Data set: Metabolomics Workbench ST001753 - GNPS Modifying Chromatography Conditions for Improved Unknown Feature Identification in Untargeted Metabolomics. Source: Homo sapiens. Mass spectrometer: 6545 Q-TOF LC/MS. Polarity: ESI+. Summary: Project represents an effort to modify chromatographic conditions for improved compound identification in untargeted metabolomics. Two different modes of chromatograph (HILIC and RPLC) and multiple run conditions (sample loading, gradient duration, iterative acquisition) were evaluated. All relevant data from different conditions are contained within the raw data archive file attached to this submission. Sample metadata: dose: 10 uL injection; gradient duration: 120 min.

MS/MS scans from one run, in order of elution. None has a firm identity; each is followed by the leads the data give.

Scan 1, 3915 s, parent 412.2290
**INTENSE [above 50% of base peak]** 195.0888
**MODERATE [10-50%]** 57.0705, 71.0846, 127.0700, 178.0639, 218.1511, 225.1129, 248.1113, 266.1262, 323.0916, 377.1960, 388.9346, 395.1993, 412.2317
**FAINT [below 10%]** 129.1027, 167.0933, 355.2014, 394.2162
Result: Likely formula C17H29N7O5 ([M+H]+, ion C17H30N7O5+).
Annotated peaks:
  57.0705 C4H9+
  71.0846 C5H11+
  129.1027 C6H13N2O+
  167.0933 C7H11N4O+
  178.0639 C13H8N+
  412.2317 C17H30N7O5+ precursor
Possible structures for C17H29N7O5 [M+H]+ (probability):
  CC(NC(=O)C(Cc1cnc[nH]1)NC(=O)CN)C(=O)NC(CCCCN)C(=O)O (in silico) 5%
  COC(=O)C(CCCCN)NC(=O)CNC(=O)C(Cc1cnc[nH]1)NC(=O)CN (in silico) 5%
  CC(NC(=O)C(CCCCN)NC(=O)CNC(=O)C(N)Cc1cnc[nH]1)C(=O)O (in silico) 4%
  other 86%

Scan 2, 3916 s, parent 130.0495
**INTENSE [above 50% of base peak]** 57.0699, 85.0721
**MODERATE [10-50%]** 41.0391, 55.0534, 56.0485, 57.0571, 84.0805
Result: Ion formula probably C5H8NO3+.

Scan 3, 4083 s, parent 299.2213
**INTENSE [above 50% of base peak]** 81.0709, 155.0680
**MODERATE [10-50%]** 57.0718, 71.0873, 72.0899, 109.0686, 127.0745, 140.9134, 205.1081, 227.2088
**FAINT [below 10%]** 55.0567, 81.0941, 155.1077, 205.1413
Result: Ion formula probably C17H31O4+. This ion alone may not settle the call. Much of the strong signal is not assigned to this ion.
